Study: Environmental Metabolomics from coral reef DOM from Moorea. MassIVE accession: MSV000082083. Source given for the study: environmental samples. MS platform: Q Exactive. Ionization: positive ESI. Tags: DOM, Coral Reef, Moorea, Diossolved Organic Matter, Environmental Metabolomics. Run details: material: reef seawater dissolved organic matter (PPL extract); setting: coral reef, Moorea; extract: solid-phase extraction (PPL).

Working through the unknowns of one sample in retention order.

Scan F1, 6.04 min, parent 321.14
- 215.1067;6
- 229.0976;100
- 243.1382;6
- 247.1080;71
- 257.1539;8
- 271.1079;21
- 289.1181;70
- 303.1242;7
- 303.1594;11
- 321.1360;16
No confident formula. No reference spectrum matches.

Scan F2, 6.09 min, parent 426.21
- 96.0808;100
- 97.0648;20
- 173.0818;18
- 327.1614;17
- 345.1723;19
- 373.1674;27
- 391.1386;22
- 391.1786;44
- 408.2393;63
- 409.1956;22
Small ions: 173.0818 C9H9N4+, 97.0648 C6H9O+, 96.0808 C6H10N+. No confident formula. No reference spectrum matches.

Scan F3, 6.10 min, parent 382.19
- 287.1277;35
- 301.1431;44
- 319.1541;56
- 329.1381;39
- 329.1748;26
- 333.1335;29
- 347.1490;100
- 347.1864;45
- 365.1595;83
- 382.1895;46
Reads as calcium adduct ion (CaC18H32NO5+). Estimated probability 0.68.

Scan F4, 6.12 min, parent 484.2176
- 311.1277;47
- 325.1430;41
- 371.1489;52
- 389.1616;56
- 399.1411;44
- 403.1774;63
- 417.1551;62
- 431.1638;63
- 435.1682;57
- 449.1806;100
No confident formula. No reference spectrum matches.

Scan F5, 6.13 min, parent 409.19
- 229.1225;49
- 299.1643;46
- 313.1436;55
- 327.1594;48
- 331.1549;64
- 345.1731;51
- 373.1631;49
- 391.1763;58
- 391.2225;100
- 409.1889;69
Reads as calcium adduct ion (CaC15H34N4O4Cl+). Estimated probability 0.63.

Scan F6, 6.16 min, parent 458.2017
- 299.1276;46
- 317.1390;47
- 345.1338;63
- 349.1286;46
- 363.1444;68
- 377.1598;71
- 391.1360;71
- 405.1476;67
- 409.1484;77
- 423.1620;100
No confident formula. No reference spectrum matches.

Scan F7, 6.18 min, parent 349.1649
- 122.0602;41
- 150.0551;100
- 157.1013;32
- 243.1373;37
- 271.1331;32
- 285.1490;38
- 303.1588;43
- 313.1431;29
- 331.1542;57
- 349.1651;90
Small ions: 157.1013 C12H13+, 122.0602 C7H8NO+. No confident formula. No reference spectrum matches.

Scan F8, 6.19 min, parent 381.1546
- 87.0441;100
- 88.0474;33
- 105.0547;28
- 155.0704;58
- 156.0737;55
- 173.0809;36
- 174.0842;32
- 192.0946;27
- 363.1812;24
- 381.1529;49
Small ions: 173.0809 C8H13O4+, 155.0704 C8H11O3+, 105.0547 C4H9O3+, 87.0441 C4H7O2+. No confident formula. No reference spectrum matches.

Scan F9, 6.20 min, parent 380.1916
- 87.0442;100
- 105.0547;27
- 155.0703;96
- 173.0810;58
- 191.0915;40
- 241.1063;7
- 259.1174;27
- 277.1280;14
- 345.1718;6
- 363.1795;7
Small ions: 173.0810 C8H13O4+, 155.0703 C8H11O3+, 105.0547 C4H9O3+, 87.0442 C4H7O2+. No confident formula. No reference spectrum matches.

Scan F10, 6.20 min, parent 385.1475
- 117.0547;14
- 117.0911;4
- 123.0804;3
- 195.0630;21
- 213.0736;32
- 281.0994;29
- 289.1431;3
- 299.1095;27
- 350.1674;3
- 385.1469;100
Small ions: 123.0804 C8H11O+, 117.0911 C6H13O2+, 117.0547 C5H9O3+. No confident formula. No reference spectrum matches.

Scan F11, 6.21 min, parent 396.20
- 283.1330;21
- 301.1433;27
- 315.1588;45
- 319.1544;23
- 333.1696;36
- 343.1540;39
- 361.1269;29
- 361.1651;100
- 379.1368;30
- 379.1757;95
No confident formula. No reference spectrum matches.

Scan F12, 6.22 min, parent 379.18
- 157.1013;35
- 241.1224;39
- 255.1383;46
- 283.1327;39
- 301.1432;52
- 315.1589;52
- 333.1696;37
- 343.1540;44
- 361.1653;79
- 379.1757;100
Reads as calcium adduct ion (CaC16H34NO4Cl+). Estimated probability 0.55.

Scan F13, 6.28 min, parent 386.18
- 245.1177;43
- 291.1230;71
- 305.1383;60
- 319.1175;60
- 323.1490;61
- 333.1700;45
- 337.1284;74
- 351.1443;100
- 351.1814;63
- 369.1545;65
No confident formula. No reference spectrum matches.

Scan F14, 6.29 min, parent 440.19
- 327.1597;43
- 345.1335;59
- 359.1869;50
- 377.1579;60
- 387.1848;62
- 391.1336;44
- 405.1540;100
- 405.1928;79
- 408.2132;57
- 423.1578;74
No confident formula. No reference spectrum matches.

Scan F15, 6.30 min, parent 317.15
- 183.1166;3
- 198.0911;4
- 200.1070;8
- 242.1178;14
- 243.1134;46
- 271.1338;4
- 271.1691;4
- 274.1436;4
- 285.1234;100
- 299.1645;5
No confident formula. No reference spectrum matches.

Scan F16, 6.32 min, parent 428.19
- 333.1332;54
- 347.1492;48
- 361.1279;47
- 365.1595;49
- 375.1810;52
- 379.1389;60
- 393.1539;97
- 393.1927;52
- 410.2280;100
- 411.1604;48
No confident formula. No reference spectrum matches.

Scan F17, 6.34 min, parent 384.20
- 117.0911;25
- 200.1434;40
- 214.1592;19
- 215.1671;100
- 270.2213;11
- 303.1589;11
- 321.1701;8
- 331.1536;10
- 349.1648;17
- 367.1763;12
Small ions: 117.0911 C6H13O2+. No confident formula. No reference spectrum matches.

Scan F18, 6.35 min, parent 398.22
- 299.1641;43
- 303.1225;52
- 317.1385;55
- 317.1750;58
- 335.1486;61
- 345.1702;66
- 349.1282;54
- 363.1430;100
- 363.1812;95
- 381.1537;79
No confident formula. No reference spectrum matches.

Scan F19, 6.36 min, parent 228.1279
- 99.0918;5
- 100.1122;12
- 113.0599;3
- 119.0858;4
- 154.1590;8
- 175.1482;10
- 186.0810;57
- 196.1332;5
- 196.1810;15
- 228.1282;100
Small ions: 154.1590 C10H20N+, 119.0858 C9H11+, 100.1122 C6H14N+, 99.0918 C5H11N2+. No confident formula. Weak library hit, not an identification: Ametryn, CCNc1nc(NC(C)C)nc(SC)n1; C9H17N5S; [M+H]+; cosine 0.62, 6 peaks.

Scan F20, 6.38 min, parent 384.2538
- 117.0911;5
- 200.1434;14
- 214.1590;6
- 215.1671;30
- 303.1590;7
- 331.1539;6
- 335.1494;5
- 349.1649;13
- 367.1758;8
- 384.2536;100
Small ions: 117.0911 C6H13O2+. No confident formula. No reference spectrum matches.

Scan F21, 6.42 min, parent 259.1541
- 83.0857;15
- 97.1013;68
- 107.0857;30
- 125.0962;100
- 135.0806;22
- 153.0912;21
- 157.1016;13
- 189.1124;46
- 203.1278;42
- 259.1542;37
Small ions: 153.0912 C9H13O2+, 125.0962 C8H13O+, 107.0857 C8H11+, 97.1013 C7H13+, 83.0857 C6H11+. No confident formula. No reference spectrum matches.

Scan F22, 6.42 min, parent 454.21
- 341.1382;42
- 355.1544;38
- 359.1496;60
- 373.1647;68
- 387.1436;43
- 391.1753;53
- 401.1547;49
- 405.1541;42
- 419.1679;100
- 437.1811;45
No confident formula. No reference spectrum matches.

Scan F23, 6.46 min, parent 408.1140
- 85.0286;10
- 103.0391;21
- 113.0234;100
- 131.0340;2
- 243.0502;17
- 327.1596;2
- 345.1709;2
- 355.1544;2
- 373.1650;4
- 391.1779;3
Small ions: 113.0234 C5H5O3+, 103.0391 C4H7O3+, 85.0286 C4H5O2+. No confident formula. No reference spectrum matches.

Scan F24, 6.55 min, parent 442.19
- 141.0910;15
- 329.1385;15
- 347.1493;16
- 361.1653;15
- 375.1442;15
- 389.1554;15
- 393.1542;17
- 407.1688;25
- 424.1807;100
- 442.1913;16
Small ions: 141.0910 C8H13O2+. No confident formula. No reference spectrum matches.

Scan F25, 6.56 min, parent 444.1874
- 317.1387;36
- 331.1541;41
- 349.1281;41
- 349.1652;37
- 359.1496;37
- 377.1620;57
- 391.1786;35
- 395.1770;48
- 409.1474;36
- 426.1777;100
No confident formula. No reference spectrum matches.

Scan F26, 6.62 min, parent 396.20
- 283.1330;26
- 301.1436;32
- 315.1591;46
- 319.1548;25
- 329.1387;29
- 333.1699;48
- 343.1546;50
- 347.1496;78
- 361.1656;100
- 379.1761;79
No confident formula. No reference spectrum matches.

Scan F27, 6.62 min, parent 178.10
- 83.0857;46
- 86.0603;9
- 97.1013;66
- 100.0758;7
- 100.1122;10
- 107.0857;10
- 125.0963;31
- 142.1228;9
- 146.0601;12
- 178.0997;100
Small ions: 142.1228 C8H16NO+, 125.0963 C8H13O+, 107.0857 C8H11+, 100.1122 C6H14N+, 100.0758 C5H10NO+, 97.1013 C7H13+, 86.0603 C4H8NO+, 83.0857 C6H11+. No confident formula. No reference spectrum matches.

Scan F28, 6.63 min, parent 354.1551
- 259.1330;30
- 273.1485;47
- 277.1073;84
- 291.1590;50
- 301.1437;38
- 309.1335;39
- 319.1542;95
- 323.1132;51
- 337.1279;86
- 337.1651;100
No confident formula. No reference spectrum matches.

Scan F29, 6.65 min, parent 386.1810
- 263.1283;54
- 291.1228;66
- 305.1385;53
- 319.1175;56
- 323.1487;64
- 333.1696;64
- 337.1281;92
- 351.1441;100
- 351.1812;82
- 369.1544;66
No confident formula. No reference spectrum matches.

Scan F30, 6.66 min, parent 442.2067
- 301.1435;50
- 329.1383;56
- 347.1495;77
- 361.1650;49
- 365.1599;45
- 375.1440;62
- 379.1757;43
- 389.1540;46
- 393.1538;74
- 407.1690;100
No confident formula. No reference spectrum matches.

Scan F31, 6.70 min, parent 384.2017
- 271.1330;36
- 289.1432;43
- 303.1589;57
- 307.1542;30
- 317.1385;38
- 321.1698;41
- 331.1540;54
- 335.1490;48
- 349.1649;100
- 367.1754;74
No confident formula. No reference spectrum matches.

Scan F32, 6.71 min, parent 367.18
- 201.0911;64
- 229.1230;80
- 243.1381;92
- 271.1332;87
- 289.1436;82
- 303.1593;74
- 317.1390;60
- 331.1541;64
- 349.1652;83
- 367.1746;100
Reads as calcium adduct ion (CaC18H31O5+). Estimated probability 0.52.

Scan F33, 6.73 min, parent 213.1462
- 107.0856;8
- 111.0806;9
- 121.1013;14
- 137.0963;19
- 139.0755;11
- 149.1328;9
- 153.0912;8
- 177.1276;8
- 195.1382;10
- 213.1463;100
Small ions: 153.0912 C9H13O2+, 139.0755 C8H11O2+, 137.0963 C9H13O+. No confident formula. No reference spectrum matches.

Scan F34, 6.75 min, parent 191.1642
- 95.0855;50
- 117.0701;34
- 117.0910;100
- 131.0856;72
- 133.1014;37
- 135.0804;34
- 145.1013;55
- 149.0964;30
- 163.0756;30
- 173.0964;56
Small ions: 117.0910 C6H13O2+. No confident formula. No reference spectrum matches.
